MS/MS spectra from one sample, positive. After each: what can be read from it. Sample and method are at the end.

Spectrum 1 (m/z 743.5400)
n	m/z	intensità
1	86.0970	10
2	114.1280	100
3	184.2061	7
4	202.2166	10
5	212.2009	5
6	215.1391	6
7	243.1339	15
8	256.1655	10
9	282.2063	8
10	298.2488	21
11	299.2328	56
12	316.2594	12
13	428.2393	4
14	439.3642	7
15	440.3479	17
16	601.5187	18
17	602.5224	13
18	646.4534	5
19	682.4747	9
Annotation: Losses from the precursor: C2H8NO4P to 602.5224. By mass alone: 114.1280 C7H16N+, 86.0970 C5H12N+. Retention 56.8 min.

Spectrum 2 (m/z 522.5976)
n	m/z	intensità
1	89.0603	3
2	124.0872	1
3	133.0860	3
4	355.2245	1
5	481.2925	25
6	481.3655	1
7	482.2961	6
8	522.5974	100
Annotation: Ion formula probably C36H76N+. The call may need more than this one scan. Retention 56.7 min.

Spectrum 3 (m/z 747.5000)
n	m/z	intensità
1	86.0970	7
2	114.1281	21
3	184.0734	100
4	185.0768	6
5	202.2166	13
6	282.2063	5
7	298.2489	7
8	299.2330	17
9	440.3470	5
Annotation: By mass alone: 114.1281 C7H16N+, 86.0970 C5H12N+. Retention 57.5 min.

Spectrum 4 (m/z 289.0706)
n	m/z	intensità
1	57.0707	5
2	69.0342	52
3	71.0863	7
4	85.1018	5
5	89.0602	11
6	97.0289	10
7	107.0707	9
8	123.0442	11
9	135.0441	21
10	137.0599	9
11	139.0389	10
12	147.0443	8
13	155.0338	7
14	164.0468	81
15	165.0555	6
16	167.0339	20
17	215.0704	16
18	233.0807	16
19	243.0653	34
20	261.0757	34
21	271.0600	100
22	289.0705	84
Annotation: Likely formula C15H12O6 ([M+H]+, ion C15H13O6+). Confidence 0.94. Retention 56.3 min.
Fragment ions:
  69.0342 C4H5O+
  97.0289 C5H5O2+
  123.0442 C7H7O2+
  135.0441 C8H7O2+
  137.0599 C8H9O2+
  139.0389 C7H7O3+
  147.0443 C9H7O2+
  155.0338 C7H7O4+
  164.0468 C9H8O3+•
  165.0555 C9H9O3+
  167.0339 C8H7O4+
  215.0704 C13H11O3+
  233.0807 C13H13O4+
  243.0653 C14H11O4+
  261.0757 C14H13O5+
  289.0705 C15H13O6+ precursor

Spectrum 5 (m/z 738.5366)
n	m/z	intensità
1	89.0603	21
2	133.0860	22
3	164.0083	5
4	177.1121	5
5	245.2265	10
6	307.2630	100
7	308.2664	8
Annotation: Ion formula probably C38H76NO12+. Retention 57.5 min.

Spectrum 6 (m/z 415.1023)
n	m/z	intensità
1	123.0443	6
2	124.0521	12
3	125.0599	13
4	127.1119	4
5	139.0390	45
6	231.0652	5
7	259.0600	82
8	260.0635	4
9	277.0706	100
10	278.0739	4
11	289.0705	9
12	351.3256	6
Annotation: Likely formula C21H18O9 ([M+H]+, ion C21H19O9+). Confidence 0.90. Retention 57.3 min.
Fragment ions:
  123.0443 C7H7O2+
  124.0521 C7H8O2+•
  125.0599 C7H9O2+
  139.0390 C7H7O3+
  231.0652 C13H11O4+
  259.0600 C14H11O5+
  277.0706 C14H13O6+

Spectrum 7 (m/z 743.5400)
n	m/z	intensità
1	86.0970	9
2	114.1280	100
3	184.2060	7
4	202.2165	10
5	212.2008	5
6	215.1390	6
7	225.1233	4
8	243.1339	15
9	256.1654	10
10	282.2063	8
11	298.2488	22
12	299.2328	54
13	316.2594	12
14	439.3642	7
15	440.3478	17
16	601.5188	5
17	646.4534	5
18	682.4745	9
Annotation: By mass alone: 114.1280 C7H16N+, 86.0970 C5H12N+. Retention 56.2 min.

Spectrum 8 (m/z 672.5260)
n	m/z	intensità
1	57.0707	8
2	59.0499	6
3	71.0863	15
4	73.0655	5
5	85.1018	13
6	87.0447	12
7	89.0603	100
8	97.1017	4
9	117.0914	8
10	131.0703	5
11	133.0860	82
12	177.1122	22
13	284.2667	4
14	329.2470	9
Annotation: [M+NH4]+ of C34H70O11; a weak lead is CCCCCCCCCCCCCCOCCOCCOCCOCCOCCOCCOCCOCCOCCOCCO or something close to it. Class: Organooxygen compounds. Confidence 0.58. Retention 56.9 min.
Chance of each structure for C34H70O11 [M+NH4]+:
  CCCCCCCCCCCCCCOCCOCCOCCOCCOCCOCCOCCOCCOCCOCCO (0.58)
  other (0.42)
Fragment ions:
  57.0707 C4H9+
  59.0499 C3H7O+
  71.0863 C5H11+
  73.0655 C4H9O+
  85.1018 C6H13+
  87.0447 C4H7O2+
  89.0603 C4H9O2+
  97.1017 C7H13+
  117.0914 C6H13O2+
  131.0703 C6H11O3+
  133.0860 C6H13O3+
  177.1122 C8H17O4+

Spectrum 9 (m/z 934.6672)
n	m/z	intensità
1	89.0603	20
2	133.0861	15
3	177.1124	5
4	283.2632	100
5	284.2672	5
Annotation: Likely CCCCCCCCCCCCCCCC(=O)OCCOCCOCCOCCOCCOCCOCCOCCOCCOCCOCCOCCOCCOCCOCCO or a close isomer (C46H92O17, [M+NH4]+). Class: Fatty Acyls. Confidence 0.70. Retention 57.6 min.
Chance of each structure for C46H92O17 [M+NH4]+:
  CCCCCCCCCCCCCCCC(=O)OCCOCCOCCOCCOCCOCCOCCOCCOCCOCCOCCOCCOCCOCCOCCO (0.70)
  other (0.30)
Fragment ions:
  89.0603 C4H9O2+
  133.0861 C6H13O3+
  177.1124 C8H17O4+
  283.2632 C18H35O2+

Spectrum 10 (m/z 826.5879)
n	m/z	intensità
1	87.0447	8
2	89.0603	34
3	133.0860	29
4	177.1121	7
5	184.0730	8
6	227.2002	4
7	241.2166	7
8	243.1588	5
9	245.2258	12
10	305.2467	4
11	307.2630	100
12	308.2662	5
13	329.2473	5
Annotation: Likely formula C42H80O14 ([M+NH4]+, ion C42H84NO14+). Retention 57.2 min.

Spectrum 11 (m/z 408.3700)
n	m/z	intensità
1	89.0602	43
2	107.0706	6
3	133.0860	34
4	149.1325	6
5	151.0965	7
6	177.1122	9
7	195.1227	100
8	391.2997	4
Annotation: [M+NH4]+ of C22H46O5; a weak lead is 2-[2-[2-(2-tetradecoxyethoxy)ethoxy]ethoxy]ethanol, CCCCCCCCCCCCCCOCCOCCOCCOCCO or something close to it. Class: Organooxygen compounds. Confidence 0.61. Retention 57.2 min.
Chance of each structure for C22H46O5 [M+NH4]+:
  2-[2-[2-(2-tetradecoxyethoxy)ethoxy]ethoxy]ethanol, CCCCCCCCCCCCCCOCCOCCOCCOCCO (0.61)
  other (0.39)
Fragment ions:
  107.0706 C4H11O3+
  149.1325 C11H17+
  151.0965 C6H15O4+
  195.1227 C8H19O5+

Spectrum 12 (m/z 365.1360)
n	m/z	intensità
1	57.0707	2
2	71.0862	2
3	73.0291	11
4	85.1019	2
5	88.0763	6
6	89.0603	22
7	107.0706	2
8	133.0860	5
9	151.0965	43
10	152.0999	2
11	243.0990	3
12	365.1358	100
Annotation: Tentatively Di(propylene glycol) dibenzoate, CC(COCC(C)OC(=O)c1ccccc1)OC(=O)c1ccccc1 (C20H22O5, [M+Na]+). Class: Benzene and substituted derivatives. Another ion of the same compound would help confirm this. Confidence 0.59. Retention 57.2 min.
Fragment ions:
  57.0707 C4H9+
  71.0862 C5H11+
  73.0291 C3H5O2+
  85.1019 C6H13+
  107.0706 C4H11O3+
  151.0965 C6H15O4+
  243.0990 C13H16NaO3+
  365.1358 C20H22NaO5+ precursor

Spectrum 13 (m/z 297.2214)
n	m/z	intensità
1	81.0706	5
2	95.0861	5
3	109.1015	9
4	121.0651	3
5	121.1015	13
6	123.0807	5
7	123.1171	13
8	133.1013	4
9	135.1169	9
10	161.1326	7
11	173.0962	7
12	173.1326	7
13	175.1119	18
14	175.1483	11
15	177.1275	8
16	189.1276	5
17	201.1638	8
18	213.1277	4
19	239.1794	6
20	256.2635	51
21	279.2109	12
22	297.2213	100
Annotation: Ion formula probably C21H29O+. Confidence 0.87. Retention 56.4 min.
Chance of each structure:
  progesterone, CC(=O)C1CCC2C3CCC4=CC(=O)CCC4(C)C3CCC12C as [M+H-H2O]+ (0.30)
  CC(C=CC1=C(C)CCCC1(C)C)=C1C=CC(=CC=O)CC1 as [M+H]+ (0.11)
  C=C1CC2C3C(C)=CC4=CC(=O)CCC4(C)C3CCC2(C)C1 as [M+H]+ (0.08)
  CC=C1CCC2C3CCC4=CC(=O)CCC4(C)C3=CCC12C as [M+H]+ (0.05)
  CC(C=CC1=C(C)CCCC1(C)C)=C1C=CC(CC=O)=CC1 as [M+H]+ (0.05)
  other (0.41)
Fragment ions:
  81.0706 C6H9+
  95.0861 C7H11+
  109.1015 C8H13+
  121.0651 C8H9O+
  121.1015 C9H13+
  123.0807 C8H11O+
  123.1171 C9H15+
  133.1013 C10H13+
  135.1169 C10H15+
  161.1326 C12H17+
  173.0962 C12H13O+
  173.1326 C13H17+
  175.1119 C12H15O+
  175.1483 C13H19+
  177.1275 C12H17O+
  189.1276 C13H17O+
  201.1638 C15H21+
  213.1277 C15H17O+
  239.1794 C18H23+
  279.2109 C21H27+
  297.2213 C21H29O+ precursor

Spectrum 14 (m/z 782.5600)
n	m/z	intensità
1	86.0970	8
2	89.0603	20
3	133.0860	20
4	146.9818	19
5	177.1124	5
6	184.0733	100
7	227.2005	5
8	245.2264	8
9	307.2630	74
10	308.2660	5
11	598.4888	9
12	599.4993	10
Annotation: By mass alone: 133.0860 C6H13O3+, 89.0603 C4H9O2+, 86.0970 C5H12N+. Often a marker: 133.0860 (polyethylene glycol unit), 89.0603 (polyethylene glycol unit); isomers are possible. Retention 57.0 min.

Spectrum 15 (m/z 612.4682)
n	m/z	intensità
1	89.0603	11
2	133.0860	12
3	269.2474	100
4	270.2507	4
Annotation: Likely formula C31H62O10 ([M+NH4]+, ion C31H66NO10+). Retention 56.3 min.

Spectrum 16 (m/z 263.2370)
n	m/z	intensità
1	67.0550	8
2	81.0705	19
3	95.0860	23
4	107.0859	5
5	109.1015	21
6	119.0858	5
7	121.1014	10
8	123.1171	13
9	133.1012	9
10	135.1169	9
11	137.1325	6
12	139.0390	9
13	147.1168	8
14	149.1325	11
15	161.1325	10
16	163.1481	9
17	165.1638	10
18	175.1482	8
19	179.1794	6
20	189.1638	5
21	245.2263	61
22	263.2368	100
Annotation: Composition C18H31O+; not identified further. Class: Fatty Acyls. Confidence 1.00. Retention 56.8 min.
Fragment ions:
  67.0550 C5H7+
  81.0705 C6H9+
  95.0860 C7H11+
  107.0859 C8H11+
  109.1015 C8H13+
  119.0858 C9H11+
  121.1014 C9H13+
  123.1171 C9H15+
  133.1012 C10H13+
  135.1169 C10H15+
  137.1325 C10H17+
  147.1168 C11H15+
  149.1325 C11H17+
  161.1325 C12H17+
  163.1481 C12H19+
  165.1638 C12H21+
  175.1482 C13H19+
  179.1794 C13H23+
  189.1638 C14H21+
  245.2263 C18H29+
  263.2368 C18H31O+ precursor

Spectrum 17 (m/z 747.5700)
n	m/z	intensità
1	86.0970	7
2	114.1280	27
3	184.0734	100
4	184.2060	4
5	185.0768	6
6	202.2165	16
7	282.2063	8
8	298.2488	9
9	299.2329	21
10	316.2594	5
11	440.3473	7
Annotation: By mass alone: 114.1280 C7H16N+, 86.0970 C5H12N+. Retention 57.6 min.

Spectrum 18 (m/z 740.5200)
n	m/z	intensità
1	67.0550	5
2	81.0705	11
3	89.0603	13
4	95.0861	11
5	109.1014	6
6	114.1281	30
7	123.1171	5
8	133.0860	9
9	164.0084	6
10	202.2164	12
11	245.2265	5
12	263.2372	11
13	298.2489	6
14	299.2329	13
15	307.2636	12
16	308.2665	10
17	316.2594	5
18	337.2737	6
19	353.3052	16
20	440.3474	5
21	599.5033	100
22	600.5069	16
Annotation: Likely the lipid PE 34:1 (C39H76NO8P, [M+Na]+). Confidence 0.75. Retention 56.4 min.
Fragment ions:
  67.0550 C5H7+
  81.0705 C6H9+
  95.0861 C7H11+
  109.1014 C8H13+
  114.1281 C7H16N+
  123.1171 C9H15+
  164.0084 C2H8NNaO4P+
  202.2164 C12H28NO+
  245.2265 C18H29+
  263.2372 C18H31O+
  307.2636 C20H35O2+
  353.3052 C22H41O3+
  599.5033 C37H68NaO4+

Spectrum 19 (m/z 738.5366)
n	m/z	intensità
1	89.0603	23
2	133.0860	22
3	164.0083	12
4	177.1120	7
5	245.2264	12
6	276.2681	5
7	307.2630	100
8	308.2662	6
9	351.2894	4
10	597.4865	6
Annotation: Ion formula probably C38H76NO12+. Retention 57.0 min.

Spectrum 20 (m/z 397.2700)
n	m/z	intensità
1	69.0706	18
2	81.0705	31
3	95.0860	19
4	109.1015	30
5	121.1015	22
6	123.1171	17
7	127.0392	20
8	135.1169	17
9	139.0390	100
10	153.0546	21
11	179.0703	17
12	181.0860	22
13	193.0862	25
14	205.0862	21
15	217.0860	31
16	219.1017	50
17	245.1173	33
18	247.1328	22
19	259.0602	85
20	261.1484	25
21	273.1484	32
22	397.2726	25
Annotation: By mass alone: 139.0390 C7H7O3+, 135.1169 C10H15+, 127.0392 C6H7O3+, 123.1171 C9H15+, 121.1015 C9H13+, 109.1015 C8H13+, 95.0860 C7H11+, 81.0705 C6H9+, 69.0706 C5H9+. Retention 57.2 min.

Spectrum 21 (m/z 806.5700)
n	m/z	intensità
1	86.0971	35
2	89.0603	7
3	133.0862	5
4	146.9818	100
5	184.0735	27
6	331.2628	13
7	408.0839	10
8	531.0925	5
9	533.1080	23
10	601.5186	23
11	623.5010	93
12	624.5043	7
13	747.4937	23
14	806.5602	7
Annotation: Likely the lipid PC 36:3 (C44H82NO8P, [M+Na]+). Confidence 0.81. Retention 57.3 min.
Fragment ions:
  86.0971 C5H12N+
  146.9818 C2H5NaO4P+
  331.2628 C20H36NaO2+
  601.5186 C37H70NaO4+
  747.4937 C41H73NaO8P+
  806.5602 C44H82NNaO8P+ precursor

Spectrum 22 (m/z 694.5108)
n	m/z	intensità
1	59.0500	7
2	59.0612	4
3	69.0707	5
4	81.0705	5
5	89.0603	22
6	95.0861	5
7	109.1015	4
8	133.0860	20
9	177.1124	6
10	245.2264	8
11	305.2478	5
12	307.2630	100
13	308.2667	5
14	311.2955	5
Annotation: Likely formula C36H68O11 ([M+NH4]+, ion C36H72NO11+). Retention 56.7 min.

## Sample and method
Organism or sample type: Aspergillus nidulans
Instrument: Q Exactive
Preparation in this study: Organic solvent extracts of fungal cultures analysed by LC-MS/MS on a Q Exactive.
Strain: FGSC A4
Genotype: rpdA knockdown
Extract: organic solvent extract
Study: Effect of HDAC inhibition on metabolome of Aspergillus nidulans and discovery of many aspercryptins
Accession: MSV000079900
